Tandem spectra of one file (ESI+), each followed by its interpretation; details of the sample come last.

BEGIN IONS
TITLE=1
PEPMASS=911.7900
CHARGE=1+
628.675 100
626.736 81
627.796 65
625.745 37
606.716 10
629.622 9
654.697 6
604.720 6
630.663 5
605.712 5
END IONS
Ion formula probably C57H106NaO6+. The selected precursor is its M+2 isotope peak. RT 1735 s.

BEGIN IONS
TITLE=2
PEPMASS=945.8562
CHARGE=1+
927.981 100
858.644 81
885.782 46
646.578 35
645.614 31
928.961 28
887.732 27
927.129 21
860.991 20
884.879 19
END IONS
Ion formula probably C59H113N2O6+. Another ion of the same compound would help confirm this. RT 1739 s.

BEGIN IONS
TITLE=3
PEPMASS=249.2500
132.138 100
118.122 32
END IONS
Not annotated. RT 1746 s.

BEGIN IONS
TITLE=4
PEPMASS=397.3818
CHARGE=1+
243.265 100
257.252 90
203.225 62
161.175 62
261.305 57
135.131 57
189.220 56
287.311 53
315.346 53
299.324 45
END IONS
Ion formula probably C29H49+. A better scan would help confirm this. Some main peaks are unassigned, so the spectrum may be mixed. RT 1749 s.

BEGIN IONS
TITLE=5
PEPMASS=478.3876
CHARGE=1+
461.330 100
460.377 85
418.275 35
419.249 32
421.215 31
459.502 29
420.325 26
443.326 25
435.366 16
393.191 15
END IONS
Ion formula probably C29H52NO4+. RT 1750 s.

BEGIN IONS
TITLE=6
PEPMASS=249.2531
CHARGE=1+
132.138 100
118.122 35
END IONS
Fragments with one fitting formula: 132.138 C7H18NO+, 118.122 C6H16NO+. RT 1755 s.

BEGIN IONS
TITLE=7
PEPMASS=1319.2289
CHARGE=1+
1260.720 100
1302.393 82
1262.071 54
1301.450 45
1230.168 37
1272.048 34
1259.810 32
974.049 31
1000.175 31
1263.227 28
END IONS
Ion formula probably C90H160NO4+. Another ion of the same compound would help confirm this. RT 1763 s.

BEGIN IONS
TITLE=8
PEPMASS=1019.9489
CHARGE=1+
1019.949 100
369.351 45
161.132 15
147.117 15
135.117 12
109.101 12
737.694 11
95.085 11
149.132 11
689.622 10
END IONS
C72H123O2+; most likely C72H122O2 as [M+H]+. No structure assigned. A better scan would help confirm this. RT 1764 s.
Ranked candidates for C72H122O2 [M+H]+: CC(C)CCCC(C)C1CCC2C3CC=C4CC(CCCCCCCCC=CCCCCCCCC(=O)OC5CCC6(C)C(=CCC7C6CCC6(C)C(C(C)CCCC(C)C)CCC76)C5)CCC4(C)C3CCC12C (25%); other (75%)

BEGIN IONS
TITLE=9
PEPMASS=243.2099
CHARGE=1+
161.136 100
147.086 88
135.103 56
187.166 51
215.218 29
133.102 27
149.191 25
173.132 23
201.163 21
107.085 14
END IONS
Composition C18H27+; not identified further. A better scan would help confirm this. Some main peaks are unassigned, so the spectrum may be mixed. RT 1765 s.

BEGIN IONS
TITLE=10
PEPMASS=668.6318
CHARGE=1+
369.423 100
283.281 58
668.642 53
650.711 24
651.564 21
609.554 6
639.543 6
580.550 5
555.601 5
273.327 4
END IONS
Ion formula probably C45H82NO2+. A better scan would help confirm this. Some main peaks are unassigned, so the spectrum may be mixed. RT 1769 s.

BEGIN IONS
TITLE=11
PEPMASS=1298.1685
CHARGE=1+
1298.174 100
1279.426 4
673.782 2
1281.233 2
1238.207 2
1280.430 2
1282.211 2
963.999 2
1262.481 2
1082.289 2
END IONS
Ion formula probably C90H153O4+. Another ion of the same compound would help confirm this. RT 1769 s.

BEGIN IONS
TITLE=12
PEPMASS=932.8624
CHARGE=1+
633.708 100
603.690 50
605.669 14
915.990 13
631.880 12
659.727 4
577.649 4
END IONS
Ion formula probably C59H114NO6+. RT 1771 s.

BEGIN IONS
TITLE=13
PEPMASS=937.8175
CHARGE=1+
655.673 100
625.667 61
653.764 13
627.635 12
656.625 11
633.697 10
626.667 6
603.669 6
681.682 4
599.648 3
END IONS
C59H110NaO6+; most likely C59H110O6 as [M+Na]+. No structure assigned. Class: Glycerolipids. A better scan would help confirm this. RT 1771 s.

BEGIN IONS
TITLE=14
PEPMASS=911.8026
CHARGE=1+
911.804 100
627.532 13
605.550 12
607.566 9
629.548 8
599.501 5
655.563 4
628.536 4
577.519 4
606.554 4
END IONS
Main product ions: 655.563 C41H76NaO4+, 627.532 C39H72NaO4+, 605.550 C39H73O4+, 599.501 C37H68NaO4+. C57H108NaO6+; most likely C57H108O6 as [M+Na]+. No structure assigned. RT 1774 s.

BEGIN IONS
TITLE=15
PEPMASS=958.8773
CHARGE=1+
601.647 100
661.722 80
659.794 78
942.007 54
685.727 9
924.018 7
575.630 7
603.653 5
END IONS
Ion formula probably C61H116NO6+. RT 1776 s.

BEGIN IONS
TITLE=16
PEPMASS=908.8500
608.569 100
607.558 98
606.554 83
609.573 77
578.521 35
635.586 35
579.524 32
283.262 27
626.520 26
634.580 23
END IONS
Composition C57H112NO6+; not identified further. The selected precursor is its M+2 isotope peak. RT 1777 s.

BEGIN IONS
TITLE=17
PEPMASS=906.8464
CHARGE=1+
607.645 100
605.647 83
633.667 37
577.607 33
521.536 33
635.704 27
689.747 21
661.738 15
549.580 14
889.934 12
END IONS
Ion formula probably C57H112NO6+. RT 1785 s.

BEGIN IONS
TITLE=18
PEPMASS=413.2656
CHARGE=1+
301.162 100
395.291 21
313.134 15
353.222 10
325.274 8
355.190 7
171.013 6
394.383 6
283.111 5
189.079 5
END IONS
Composition C24H38NaO4+; not identified further. Another ion of the same compound would help confirm this. RT 1786 s.

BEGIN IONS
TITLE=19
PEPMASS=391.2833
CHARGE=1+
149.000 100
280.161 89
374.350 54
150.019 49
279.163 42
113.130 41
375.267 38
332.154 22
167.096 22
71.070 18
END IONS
Ion formula probably C24H39O4+. Some main peaks are unassigned, so the spectrum may be mixed. RT 1792 s.

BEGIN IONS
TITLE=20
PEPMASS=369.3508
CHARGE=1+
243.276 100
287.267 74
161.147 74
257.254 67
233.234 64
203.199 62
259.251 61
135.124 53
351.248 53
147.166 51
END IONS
Ion formula probably C27H45+. A better scan would help confirm this. Some main peaks are unassigned, so the spectrum may be mixed. RT 1795 s.

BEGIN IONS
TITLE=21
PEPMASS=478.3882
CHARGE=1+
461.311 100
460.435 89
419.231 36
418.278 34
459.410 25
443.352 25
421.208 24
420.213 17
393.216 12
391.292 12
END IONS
Ion formula probably C29H52NO4+. RT 1800 s.

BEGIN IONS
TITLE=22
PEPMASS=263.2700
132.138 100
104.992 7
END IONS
Ion formula probably C14H35N2O2+. RT 1805 s.

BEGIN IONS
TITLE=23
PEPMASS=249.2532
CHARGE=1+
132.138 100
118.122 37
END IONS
Fragments with one fitting formula: 132.138 C7H18NO+, 118.122 C6H16NO+. RT 1806 s.

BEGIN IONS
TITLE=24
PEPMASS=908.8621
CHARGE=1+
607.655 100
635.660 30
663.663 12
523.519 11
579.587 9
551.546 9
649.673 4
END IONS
Composition C57H114NO6+; not identified further. RT 1829 s.

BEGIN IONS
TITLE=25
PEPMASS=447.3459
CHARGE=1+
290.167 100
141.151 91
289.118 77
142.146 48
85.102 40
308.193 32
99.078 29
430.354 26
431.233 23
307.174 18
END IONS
Ion formula probably C28H47O4+. Some main peaks are unassigned, so the spectrum may be mixed. RT 1837 s.

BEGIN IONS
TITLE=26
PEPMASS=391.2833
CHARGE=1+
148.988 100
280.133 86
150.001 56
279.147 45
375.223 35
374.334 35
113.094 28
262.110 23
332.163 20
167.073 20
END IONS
Composition C24H39O4+; not identified further. A better scan would help confirm this. Some main peaks are unassigned, so the spectrum may be mixed. RT 1856 s.

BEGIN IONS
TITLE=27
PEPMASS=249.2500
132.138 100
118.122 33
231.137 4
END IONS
No confident match or formula. RT 1862 s.

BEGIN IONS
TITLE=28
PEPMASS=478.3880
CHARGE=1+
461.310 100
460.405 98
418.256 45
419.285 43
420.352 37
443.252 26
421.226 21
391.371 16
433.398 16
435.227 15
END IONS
Ion formula probably C29H52NO4+. RT 1866 s.

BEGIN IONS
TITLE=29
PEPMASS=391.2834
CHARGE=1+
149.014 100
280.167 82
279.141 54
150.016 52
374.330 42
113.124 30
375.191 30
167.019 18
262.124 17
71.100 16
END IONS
Ion formula probably C24H39O4+. Some main peaks are unassigned, so the spectrum may be mixed. RT 1930 s.

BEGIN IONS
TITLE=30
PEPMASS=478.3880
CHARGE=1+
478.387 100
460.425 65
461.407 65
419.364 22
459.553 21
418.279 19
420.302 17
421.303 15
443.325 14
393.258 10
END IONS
Ion formula probably C29H52NO4+. A better scan would help confirm this. RT 1936 s.

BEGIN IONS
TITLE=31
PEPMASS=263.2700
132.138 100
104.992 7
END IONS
Ion formula probably C14H35N2O2+. RT 1952 s.

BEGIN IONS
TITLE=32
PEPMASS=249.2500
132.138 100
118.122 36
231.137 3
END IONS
Unknown. RT 1977 s.

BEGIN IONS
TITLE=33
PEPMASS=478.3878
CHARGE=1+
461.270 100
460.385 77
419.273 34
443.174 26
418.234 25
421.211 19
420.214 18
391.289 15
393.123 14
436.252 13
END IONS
Ion formula probably C29H52NO4+. RT 1982 s.

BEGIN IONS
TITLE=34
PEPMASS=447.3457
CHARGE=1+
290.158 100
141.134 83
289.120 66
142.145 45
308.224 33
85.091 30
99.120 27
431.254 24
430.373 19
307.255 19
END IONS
Ion formula probably C28H47O4+. A better scan would help confirm this. Some main peaks are unassigned, so the spectrum may be mixed. RT 1984 s.

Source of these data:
Species: Homo sapiens
Acquired on: LTQ Velos ETD
Material: blood plasma
Method: LC-MS/MS lipidomics, positive mode
Title: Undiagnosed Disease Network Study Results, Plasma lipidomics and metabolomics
